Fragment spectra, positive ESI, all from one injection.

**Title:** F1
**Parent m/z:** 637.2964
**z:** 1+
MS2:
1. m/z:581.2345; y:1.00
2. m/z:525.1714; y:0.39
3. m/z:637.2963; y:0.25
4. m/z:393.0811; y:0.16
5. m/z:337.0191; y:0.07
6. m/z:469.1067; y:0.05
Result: Mass differences fit C4H8 to 581.2345. Ranked ion formulas (unconfirmed): C27H51NaO13P+ (score 0.21, explains 93%). Retention time: 1775 s.

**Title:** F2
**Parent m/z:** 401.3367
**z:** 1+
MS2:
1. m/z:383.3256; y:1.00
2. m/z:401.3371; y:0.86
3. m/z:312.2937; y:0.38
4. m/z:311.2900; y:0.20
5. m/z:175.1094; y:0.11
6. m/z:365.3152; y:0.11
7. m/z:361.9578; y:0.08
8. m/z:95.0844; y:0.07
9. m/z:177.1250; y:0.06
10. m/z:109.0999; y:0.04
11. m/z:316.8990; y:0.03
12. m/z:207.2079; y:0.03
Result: Mass differences fit H2O to 383.3256, 2 H2O to 365.3152. Retention time: 1792 s.

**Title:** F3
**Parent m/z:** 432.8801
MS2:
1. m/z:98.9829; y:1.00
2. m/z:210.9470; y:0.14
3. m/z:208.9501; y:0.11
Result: Likely inorganic or metal-containing ion. Estimated probability 0.80. Retention time: 1794 s.

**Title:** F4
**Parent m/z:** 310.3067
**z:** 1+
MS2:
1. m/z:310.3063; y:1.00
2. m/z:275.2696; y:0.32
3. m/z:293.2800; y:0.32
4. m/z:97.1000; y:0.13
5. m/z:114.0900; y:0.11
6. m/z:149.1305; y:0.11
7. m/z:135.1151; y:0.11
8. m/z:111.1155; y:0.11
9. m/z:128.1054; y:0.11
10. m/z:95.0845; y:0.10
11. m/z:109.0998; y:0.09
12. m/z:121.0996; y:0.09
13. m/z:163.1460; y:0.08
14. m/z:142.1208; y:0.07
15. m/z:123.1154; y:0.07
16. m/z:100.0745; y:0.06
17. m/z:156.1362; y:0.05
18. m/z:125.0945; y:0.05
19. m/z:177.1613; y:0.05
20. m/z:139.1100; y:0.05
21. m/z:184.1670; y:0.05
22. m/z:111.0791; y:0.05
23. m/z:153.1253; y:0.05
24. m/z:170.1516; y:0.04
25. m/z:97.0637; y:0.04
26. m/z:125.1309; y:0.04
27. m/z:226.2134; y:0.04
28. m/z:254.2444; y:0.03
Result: Mass differences fit NH3 to 293.2800, H2O + NH3 to 275.2696, C4H8 to 254.2444. Retention time: 1833 s.

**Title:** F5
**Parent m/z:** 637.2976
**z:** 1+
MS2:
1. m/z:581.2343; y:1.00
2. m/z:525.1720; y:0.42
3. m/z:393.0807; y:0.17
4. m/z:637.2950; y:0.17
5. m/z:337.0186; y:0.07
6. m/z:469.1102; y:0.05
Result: Mass differences fit C4H8 to 581.2343. Ranked ion formulas (unconfirmed): C34H46NaO10+ (score 0.23, explains 96%); C31H45N2O12+ (score 0.16, explains 92%). Retention time: 1838 s.

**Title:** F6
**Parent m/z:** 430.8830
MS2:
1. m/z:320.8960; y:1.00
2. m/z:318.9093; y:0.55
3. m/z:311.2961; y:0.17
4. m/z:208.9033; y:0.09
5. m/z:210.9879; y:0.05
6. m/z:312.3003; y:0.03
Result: Likely inorganic or metal-containing ion. Estimated probability 0.80. Retention time: 1841 s.

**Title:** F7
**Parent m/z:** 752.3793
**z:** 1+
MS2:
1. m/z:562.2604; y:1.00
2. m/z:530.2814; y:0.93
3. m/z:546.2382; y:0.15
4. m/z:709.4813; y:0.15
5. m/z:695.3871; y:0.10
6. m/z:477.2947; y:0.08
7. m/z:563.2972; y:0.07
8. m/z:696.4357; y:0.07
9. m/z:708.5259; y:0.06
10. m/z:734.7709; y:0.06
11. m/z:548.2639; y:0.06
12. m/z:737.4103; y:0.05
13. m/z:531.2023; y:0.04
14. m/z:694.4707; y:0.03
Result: Ranked ion formulas (unconfirmed): C45H54NO9+ (score 0.31, explains 60%). Retention time: 1859 s.

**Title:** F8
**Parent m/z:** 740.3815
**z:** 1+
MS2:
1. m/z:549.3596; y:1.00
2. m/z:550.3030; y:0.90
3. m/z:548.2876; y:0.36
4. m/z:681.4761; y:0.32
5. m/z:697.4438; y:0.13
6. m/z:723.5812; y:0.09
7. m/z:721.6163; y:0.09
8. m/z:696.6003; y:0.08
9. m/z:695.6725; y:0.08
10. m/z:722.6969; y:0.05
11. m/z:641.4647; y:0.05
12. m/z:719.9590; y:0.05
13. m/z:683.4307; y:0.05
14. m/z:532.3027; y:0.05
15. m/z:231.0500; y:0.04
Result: Ranked ion formulas (unconfirmed): C44H54NO9+ (score 0.11, explains 50%). Retention time: 1870 s.

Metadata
Source: Homo sapiens
Instrument: LTQ Orbitrap Velos
Preparation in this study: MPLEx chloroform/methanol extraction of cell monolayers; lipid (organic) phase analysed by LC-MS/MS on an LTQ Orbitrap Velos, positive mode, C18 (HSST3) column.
Material: cultured lung cells, lipid extract
Strain: Calu-3
Extract: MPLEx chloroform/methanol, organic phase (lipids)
Time: 24 h
Treatment: mock infection
Method: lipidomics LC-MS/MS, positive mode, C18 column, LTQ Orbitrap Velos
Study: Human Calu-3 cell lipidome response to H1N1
Tags: omics, lipidomics, H7N9
